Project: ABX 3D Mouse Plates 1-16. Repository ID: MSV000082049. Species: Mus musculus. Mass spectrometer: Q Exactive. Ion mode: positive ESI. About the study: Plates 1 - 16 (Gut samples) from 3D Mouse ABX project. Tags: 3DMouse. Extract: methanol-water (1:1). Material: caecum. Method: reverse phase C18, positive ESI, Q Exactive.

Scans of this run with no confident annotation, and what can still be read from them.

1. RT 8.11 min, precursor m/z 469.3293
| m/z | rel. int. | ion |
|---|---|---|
| 187.0370 | 100 | C9H8NaO3+ |
| 469.3302 | 31 | C28H46NaO4+ (precursor) |
| 184.0738 | 17 | C9H12O4+• |
| 155.0106 | 5 |  |
| 422.8842 | 5 |  |
| 196.1266 | 4 |  |
| 128.0667 | 3 |  |
| 98.9843 | 3 |  |
| 96.1007 | 3 |  |
| 243.2501 | 3 |  |
Identity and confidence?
Tentative composition C28H46NaO4+. A better scan would help confirm this.

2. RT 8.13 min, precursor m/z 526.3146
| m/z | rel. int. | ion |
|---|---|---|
| 341.3060 | 100 | C21H41O3+ |
| 88.0395 | 55 | C3H6NO2+ |
| 155.0105 | 40 | C3H8O5P+ |
| 106.0502 | 36 | C3H8NO3+ |
| 184.0741 | 17 | C5H15NO4P+ |
| 98.9844 | 10 | H4O4P+ |
| 57.0704 | 9 | C4H9+ |
| 95.0857 | 7 | C7H11+ |
| 354.2992 | 7 | C21H40NO3+ |
| 89.0598 | 7 | C4H9O2+ |
| 104.1071 | 7 | C5H14NO+ |
| 60.0448 | 7 | C2H6NO+ |
| 81.0700 | 6 | C6H9+ |
| 71.0859 | 6 | C5H11+ |
| 421.2718 | 6 | C21H42O6P+ |
| 85.1013 | 5 | C6H13+ |
| 427.9754 | 4 |  |
| 193.8130 | 4 |  |
| 424.4696 | 4 |  |
| 67.0546 | 4 | C5H7+ |
| 220.8951 | 4 |  |
| 442.3937 | 4 |  |
What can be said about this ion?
Tentatively the lipid LPS 18:0 (C24H48NO9P, [M+H]+).

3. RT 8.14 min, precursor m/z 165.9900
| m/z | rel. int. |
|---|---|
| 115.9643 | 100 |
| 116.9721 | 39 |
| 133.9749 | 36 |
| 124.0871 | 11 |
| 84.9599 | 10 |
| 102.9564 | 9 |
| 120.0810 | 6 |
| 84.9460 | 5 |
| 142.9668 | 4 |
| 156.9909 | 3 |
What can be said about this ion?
Likely inorganic or metal-containing ion.
